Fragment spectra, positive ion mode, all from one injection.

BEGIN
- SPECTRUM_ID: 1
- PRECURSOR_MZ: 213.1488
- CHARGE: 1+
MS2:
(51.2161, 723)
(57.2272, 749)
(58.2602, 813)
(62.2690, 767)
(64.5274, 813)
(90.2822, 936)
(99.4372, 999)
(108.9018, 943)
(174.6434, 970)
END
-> Composition C12H21O3+; not identified further. This scan alone may not settle the call. Much of the strong signal is not assigned to this ion. The spectrum may be mixed. Eluted at 1.1 min. Energy setting: 30.

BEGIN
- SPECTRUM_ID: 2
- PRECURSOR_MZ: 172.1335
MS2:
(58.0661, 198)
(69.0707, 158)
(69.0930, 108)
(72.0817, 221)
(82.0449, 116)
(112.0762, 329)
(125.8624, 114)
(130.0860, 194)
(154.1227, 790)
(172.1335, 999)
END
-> C9H18NO2+; most likely C9H17NO2 as [M+H]+. No structure assigned. This scan alone may not settle the call. (p = 0.71). Eluted at 1.3 min. Energy setting: 30.
Fragment ions: 58.0661 C3H8N+ loss of C6H10O2 | 69.0707 C5H9+ loss of C4H9NO2 | 72.0817 C4H10N+ loss of C5H8O2 | 112.0762 C6H10NO+ loss of C3H8O | 154.1227 C9H16NO+ loss of H2O | 172.1335 C9H18NO2+ (precursor)

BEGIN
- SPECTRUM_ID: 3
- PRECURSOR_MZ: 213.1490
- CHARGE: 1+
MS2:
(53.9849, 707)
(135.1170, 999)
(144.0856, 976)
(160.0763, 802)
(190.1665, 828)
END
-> Ion formula probably C12H21O3+. This scan alone may not settle the call. Much of the strong signal is not assigned to this ion. The spectrum may be mixed. Eluted at 1.3 min. Energy setting: 30.

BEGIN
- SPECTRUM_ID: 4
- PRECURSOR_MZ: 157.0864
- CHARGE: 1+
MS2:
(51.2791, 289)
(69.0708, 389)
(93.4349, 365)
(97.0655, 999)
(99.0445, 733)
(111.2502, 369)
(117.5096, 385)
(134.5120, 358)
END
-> Composition C8H13O3+; not identified further. (p = 0.99) The spectrum may be mixed. Eluted at 1.3 min. Energy setting: 30.
Chance of each structure for C8H12O3 [M+H]+: 6-(2-oxopropyl)oxan-2-one, CC(=O)CC1CCCC(=O)O1: 6% | octane-2,4,7-trione, CC(=O)CCC(=O)CC(C)=O: 6% | something else: 88%
Fragment ions: 69.0708 C5H9+ loss of C3H4O3 | 97.0655 C6H9O+ loss of C2H4O2 | 99.0445 C5H7O2+ loss of C3H6O

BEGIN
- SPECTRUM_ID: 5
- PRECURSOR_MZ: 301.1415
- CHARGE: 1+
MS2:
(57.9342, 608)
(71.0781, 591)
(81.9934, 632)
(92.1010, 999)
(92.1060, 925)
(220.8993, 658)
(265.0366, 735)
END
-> Composition C16H22NaO4+; not identified further. This ion alone may not settle the call. Much of the strong signal is not assigned to this ion. Eluted at 1.3 min. Energy setting: 30.

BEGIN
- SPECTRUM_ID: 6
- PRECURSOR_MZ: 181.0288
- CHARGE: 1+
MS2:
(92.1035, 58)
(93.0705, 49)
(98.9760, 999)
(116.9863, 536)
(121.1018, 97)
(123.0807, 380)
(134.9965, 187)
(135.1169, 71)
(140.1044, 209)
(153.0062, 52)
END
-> Likely calcium adduct ion: CaC6H9N2O2+. (p = 0.53) The spectrum may be mixed. Eluted at 1.3 min. Energy setting: 30.

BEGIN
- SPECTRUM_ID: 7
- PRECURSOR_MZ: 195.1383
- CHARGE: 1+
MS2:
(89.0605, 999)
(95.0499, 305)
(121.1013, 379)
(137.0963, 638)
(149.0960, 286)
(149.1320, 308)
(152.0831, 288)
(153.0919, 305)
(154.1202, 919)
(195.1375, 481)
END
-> Ion formula probably C12H19O2+. (p = 0.87) The spectrum may be mixed. Eluted at 1.4 min. Energy setting: 30.
Chance of each structure for C12H18O2 [M+H]+: CC1=C2CCCCC2(C)C(O)CC1=O: 9% | 3-butyl-5,6,7,7a-tetrahydro-3H-2-benzofuran-1-one, CCCCC1OC(=O)C2CCCC=C12: 6% | 4-ethenyl-3-(3-methylbut-2-enyl)oxan-2-one, C=CC1CCOC(=O)C1CC=C(C)C: 3% | something else: 82%
Fragment ions: 95.0499 C6H7O+ loss of C6H12O | 121.1013 C9H13+ loss of C3H6O2 | 137.0963 C9H13O+ loss of C3H6O | 153.0919 C9H13O2+ loss of C3H6 | 195.1375 C12H19O2+ (precursor)

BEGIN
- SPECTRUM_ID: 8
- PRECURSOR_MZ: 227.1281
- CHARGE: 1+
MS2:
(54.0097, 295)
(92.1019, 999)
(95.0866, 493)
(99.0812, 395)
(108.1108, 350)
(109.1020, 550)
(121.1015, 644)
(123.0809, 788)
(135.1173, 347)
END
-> Ion formula probably C12H19O4+. This scan alone may not settle the call. (p = 0.69) The spectrum may be mixed. Eluted at 1.4 min. Energy setting: 30.
Fragment ions: 95.0866 C7H11+ loss of C5H8O4 | 99.0812 C6H11O+ loss of C6H8O3 | 109.1020 C8H13+ loss of C4H6O4 | 121.1015 C9H13+ loss of C3H6O4 | 123.0809 C8H11O+ loss of C4H8O3 | 135.1173 C10H15+ loss of C2H4O4

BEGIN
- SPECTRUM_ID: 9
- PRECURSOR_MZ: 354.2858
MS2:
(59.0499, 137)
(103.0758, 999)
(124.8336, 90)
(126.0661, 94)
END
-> Ion formula probably C17H40NO6+. Likely class: Organooxygen compounds. This scan alone may not settle the call. (p = 0.69). Eluted at 1.4 min. Energy setting: 30.
Chance of each structure for C17H36O6 [M+NH4]+: CCCCCCOCCOCCOCCOCCOCCOC: 14% | something else: 86%
Fragment ions: 59.0499 C3H7O+ | 103.0758 C5H11O2+

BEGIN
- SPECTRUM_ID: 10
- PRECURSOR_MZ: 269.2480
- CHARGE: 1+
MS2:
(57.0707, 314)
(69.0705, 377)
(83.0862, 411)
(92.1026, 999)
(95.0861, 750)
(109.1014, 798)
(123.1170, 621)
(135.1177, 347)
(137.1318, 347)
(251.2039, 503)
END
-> Ion formula probably C17H33O2+. (p = 0.51) The spectrum may be mixed. Eluted at 1.4 min. Energy setting: 30.
Chance of each structure for C17H32O2 [M+H]+: CCC1(O)CCC2C(C)(C)CCCC2(C)C1CCO: 27% | 9Z-Pentadecenyl acetate, CCCCCC=CCCCCCCCCOC(C)=O: 5% | something else: 68%
Fragment ions: 57.0707 C4H9+ | 69.0705 C5H9+ | 83.0862 C6H11+ loss of C11H22O2 | 95.0861 C7H11+ loss of C10H22O2 | 109.1014 C8H13+ loss of C9H20O2 | 123.1170 C9H15+ loss of C8H18O2 | 135.1177 C10H15+ loss of C7H18O2

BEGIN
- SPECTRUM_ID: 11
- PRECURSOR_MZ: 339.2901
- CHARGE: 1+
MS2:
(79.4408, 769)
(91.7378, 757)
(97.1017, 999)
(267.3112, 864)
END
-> Composition C21H39O3+; not identified further. This scan alone may not settle the call. Much of the strong signal is not assigned to this ion. Eluted at 1.4 min. Energy setting: 30.

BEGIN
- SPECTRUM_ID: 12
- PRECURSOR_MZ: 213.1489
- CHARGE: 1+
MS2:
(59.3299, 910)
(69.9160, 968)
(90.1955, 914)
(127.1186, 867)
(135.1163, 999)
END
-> Composition C12H21O3+; not identified further. This scan alone may not settle the call. Much of the strong signal is not assigned to this ion. The spectrum may be mixed. Eluted at 1.4 min. Energy setting: 30.

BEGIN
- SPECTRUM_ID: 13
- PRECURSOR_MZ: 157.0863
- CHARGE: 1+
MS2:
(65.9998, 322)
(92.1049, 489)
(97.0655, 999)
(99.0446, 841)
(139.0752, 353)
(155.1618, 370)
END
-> C8H13O3+; most likely C8H12O3 as [M+H]+. No structure assigned. This scan alone may not settle the call. (p = 0.77) The spectrum may be mixed. Eluted at 1.5 min. Energy setting: 30.
Chance of each structure for C8H12O3 [M+H]+: 6-(2-oxopropyl)oxan-2-one, CC(=O)CC1CCCC(=O)O1: 12% | octane-2,4,7-trione, CC(=O)CCC(=O)CC(C)=O: 3% | something else: 85%
Fragment ions: 97.0655 C6H9O+ loss of C2H4O2 | 99.0446 C5H7O2+ loss of C3H6O | 139.0752 C8H11O2+ loss of H2O

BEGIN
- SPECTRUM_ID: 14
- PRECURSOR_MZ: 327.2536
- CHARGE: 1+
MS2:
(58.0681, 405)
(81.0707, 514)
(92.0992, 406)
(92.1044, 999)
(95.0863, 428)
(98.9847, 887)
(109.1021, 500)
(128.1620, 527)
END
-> Ion formula probably C19H35O4+. May be an in-source fragment. Much of the strong signal is not assigned to this ion. The spectrum may be mixed. Eluted at 1.5 min. Energy setting: 30.

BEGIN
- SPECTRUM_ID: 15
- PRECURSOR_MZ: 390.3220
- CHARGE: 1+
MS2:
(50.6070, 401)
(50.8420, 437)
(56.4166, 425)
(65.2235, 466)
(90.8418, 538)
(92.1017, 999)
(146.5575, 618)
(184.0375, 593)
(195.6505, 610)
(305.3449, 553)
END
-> Composition C21H44NO5+; not identified further. This scan alone may not settle the call. Much of the strong signal is not assigned to this ion. Eluted at 1.5 min. Energy setting: 30.

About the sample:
Sample origin: Homo sapiens
MS platform: Thermo Q Exactive Orbitrap
This injection: method: positive ion mode, C18 reversed phase; material: melanoma cells; strain: A375; extract: methanol; chromatography: Reversed phase; Phenomenex Kinetex C18 (30 x 2.1mm,1.7 um)
Dataset: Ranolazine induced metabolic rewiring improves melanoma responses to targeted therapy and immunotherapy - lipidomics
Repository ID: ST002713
